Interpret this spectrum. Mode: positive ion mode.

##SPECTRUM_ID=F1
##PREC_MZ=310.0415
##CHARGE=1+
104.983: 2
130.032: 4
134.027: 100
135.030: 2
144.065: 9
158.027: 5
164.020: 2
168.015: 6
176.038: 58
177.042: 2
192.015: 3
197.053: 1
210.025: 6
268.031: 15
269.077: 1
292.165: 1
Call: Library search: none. Candidate ion formulas, none certain: C10H16NO6S2+ (95% of fragment height). Precursor loses C2H2O to 268.031. Low-mass fragments fit 144.065 C6H10NO3+. RT = 1.8 min

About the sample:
Organism: Streptomyces sp.
Acquired on: Q Exactive
Preparation in this study: Strains grown 14 days at 28 C on solid ISP-2 in 96-deep-well plates, extracted with methanol by sonication, dried, redissolved in 50% methanol. Kinetex C18 UHPLC, Q Exactive, positive mode DDA.
Medium: ISP-2 agar
Material: culture extract
Time: 14 days
Method: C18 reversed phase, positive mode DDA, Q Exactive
Extract: methanol
Project: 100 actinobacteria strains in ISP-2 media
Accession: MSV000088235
